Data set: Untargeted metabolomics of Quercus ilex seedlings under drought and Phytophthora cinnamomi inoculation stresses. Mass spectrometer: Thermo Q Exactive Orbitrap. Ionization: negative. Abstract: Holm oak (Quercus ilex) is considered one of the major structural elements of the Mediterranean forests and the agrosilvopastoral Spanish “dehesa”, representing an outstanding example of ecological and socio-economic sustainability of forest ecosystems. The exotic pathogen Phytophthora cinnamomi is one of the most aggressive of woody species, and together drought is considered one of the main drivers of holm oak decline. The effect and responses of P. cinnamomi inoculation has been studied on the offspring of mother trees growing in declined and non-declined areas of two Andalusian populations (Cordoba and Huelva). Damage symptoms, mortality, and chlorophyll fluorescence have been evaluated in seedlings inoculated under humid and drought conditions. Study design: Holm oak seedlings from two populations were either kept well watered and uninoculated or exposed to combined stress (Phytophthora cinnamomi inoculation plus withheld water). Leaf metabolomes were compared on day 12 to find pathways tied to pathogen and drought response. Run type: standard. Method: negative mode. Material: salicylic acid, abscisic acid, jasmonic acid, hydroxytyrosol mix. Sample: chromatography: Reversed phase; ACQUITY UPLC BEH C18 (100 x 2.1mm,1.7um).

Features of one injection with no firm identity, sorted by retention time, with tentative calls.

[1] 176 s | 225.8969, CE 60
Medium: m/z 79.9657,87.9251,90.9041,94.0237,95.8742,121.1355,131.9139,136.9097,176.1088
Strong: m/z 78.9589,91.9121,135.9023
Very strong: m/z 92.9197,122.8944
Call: Likely inorganic or metal-containing ion.

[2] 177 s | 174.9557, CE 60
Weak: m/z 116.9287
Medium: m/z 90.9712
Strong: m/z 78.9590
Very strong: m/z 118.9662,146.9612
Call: Likely inorganic or metal-containing ion.

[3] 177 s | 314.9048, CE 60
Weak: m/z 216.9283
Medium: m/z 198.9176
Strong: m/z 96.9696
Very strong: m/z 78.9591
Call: Likely inorganic or metal-containing ion.

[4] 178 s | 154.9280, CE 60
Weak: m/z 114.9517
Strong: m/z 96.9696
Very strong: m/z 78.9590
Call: Likely inorganic or metal-containing ion.

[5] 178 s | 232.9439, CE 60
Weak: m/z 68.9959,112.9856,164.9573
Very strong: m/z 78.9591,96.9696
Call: Likely inorganic or metal-containing ion.

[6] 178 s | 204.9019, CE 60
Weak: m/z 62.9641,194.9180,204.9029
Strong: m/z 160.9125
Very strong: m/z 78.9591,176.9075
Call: Likely inorganic or metal-containing ion.

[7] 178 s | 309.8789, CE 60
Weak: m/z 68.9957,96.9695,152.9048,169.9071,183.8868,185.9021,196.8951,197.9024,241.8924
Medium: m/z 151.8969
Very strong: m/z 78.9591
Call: Likely inorganic or metal-containing ion.

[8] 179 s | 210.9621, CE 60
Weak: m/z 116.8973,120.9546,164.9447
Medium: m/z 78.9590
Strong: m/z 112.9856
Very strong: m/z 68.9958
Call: Tentative composition C2H5NaO8P-. Another ion of the same compound would help confirm this.
Peaks:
- 68.9958: CH2NaO2- (CH3O6P lost)
- 78.9590: O3P- (C2H5NaO5 lost)
- 112.9856: C2H2NaO4- (H3PO4 lost)

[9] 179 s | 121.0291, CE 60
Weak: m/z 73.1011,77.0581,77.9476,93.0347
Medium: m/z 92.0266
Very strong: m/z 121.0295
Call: [M-H]- of C7H6O2; a weak lead is 4-hydroxybenzaldehyde, O=Cc1ccc(O)cc1 or something close to it.
Structure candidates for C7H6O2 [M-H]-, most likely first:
- 4-hydroxybenzaldehyde, O=Cc1ccc(O)cc1 0.48
- 3-Hydroxybenzaldehyde, O=Cc1cccc(O)c1 0.17
- 2-Hydroxybenzaldehyde, O=Cc1ccccc1O 0.07
- something else 0.28
Peaks:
- 92.0266: C6H4O-•
- 93.0347: C6H5O- (CO lost)
- 121.0295: C7H5O2- precursor

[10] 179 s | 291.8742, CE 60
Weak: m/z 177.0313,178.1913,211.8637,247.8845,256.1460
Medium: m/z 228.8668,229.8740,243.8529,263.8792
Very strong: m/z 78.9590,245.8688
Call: Likely inorganic or metal-containing ion.

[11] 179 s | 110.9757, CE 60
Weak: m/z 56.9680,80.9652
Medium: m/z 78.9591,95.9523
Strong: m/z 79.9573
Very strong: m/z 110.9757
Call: Likely magnesium adduct ion: MgC3H3OS-.

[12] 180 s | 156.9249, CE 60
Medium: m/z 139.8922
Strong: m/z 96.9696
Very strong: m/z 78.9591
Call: Likely inorganic or metal-containing ion.

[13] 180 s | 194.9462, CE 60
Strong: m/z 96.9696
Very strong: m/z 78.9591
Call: Likely inorganic or metal-containing ion.

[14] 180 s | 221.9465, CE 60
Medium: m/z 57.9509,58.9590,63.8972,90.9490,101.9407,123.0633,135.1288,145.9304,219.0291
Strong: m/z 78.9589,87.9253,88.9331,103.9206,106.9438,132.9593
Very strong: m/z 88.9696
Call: Likely inorganic or metal-containing ion.

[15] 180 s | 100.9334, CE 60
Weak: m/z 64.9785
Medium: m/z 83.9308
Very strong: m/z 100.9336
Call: Likely inorganic or metal-containing ion. A better scan would help confirm this.

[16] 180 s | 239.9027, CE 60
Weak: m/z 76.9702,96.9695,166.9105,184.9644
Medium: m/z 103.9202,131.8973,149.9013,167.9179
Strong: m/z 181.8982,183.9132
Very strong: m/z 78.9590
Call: Likely inorganic or metal-containing ion.
